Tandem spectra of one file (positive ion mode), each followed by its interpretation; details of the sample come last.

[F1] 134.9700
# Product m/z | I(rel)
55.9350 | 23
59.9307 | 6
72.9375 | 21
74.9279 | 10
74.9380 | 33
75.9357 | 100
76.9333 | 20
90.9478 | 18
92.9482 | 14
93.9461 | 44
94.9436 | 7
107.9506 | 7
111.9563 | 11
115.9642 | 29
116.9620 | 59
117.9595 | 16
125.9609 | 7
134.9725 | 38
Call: Reads as inorganic or metal-containing ion. (p = 0.80). Observed at 14 s.

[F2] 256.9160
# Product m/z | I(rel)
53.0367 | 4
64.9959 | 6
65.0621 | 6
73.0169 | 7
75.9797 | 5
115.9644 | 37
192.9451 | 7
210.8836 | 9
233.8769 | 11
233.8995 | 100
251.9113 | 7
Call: Reads as inorganic or metal-containing ion. (p = 0.80). Observed at 128 s.

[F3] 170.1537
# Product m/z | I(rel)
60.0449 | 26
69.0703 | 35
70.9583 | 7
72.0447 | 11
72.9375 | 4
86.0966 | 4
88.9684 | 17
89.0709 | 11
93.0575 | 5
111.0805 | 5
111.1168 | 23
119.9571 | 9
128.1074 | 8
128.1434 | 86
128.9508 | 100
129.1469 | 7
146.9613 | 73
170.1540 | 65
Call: Best ion formula, uncertain: C10H20NO+. This spectrum alone may not be enough to confirm it. Observed at 349 s.

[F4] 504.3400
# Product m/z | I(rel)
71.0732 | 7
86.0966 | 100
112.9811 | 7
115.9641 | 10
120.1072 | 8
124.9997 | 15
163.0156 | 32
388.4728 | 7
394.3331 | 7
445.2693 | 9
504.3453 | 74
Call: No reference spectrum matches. Ranked ion formulas (unconfirmed): C24H52NNaO6P+, score 0.34. Observed at 354 s.

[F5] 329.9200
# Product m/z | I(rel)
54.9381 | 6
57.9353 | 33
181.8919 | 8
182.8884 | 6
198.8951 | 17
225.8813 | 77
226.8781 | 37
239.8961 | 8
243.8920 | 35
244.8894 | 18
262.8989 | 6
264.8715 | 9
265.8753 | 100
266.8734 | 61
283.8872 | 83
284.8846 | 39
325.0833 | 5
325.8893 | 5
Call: Reads as inorganic or metal-containing ion. (p = 0.80). Observed at 836 s.

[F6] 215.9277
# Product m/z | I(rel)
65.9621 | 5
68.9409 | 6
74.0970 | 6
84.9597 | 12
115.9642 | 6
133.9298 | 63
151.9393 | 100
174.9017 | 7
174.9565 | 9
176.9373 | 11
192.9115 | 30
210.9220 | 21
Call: Reads as inorganic or metal-containing ion. (p = 0.80). Observed at 852 s.

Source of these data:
Instrument: Q Exactive
Method: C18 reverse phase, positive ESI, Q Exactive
Run type: blank
Study: ABX 3D Mouse Plates 17-21
Tags: Antibiotics, mouse models
Repository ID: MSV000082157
